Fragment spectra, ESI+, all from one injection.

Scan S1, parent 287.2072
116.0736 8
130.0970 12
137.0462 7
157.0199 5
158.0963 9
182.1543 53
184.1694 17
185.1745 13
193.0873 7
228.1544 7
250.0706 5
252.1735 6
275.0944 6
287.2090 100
Low-mass fragments fit 130.0970 C5H12N3O+. RT = 69 s

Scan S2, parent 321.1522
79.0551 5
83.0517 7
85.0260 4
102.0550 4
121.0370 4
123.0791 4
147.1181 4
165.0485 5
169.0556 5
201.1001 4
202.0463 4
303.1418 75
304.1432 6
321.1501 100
Mass differences fit H2O to 303.1418. Low-mass fragments fit 102.0550 C4H8NO2+. RT = 70 s

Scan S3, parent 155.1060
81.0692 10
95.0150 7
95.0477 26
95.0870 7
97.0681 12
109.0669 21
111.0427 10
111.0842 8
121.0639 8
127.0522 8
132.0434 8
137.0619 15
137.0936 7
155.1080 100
Unknown. RT = 74 s

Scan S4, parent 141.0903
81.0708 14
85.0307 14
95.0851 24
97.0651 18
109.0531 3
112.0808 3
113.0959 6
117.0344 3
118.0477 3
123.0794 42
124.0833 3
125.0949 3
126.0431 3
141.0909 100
Mass differences fit H2O to 123.0794, CO to 113.0959, CH2O2 to 95.0851. Low-mass fragments fit 113.0959 C7H13O+, 97.0651 C6H9O+, 95.0851 C7H11+. RT = 76 s

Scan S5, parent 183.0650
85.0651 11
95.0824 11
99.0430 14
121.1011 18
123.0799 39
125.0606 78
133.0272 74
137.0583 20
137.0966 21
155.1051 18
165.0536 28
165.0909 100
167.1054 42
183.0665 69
C9H11O4+; most likely C9H10O4 as [M+H]+. No structure assigned. RT = 78 s

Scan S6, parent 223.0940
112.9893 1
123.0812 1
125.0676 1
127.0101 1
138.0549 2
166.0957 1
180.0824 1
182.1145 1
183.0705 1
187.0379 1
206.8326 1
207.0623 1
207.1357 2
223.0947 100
Tentative composition C10H16NaO4+. This scan alone may not settle the call. RT = 78 s

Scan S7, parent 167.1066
81.0700 6 C6H9+
85.0645 16 C5H9O+
107.0528 8
107.0831 16
109.0655 58 C7H9O+
123.0818 9
125.0971 8
141.0588 15
149.0567 7
149.0953 18 C10H13O+
151.0363 6
151.0826 8
152.0205 6
167.1071 100 C10H15O2+ precursor
C10H15O2+; most likely C10H14O2 as [M+H]+. No structure assigned. Estimated probability 0.84. RT = 79 s.
Structure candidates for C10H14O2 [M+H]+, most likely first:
  3-methyl-2-(3-oxobutyl)cyclopent-2-en-1-one, CC(=O)CCC1=C(C)CCC1=O (0.14)
  Hamavellone A, CC(=O)C=CC1C(C)C1C(C)=O (0.09)
  deca-7,9-diene-2,4-dione, C=CC=CCCC(=O)CC(C)=O (0.07)
  other (0.70)

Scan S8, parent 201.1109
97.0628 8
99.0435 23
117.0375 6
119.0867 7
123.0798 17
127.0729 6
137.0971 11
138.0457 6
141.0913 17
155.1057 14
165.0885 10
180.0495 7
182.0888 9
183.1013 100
Mass differences fit H2O to 183.1013, CH2O2 to 155.1057. Low-mass fragments fit 141.0913 C8H13O2+, 123.0798 C8H11O+, 99.0435 C5H7O2+. RT = 83 s
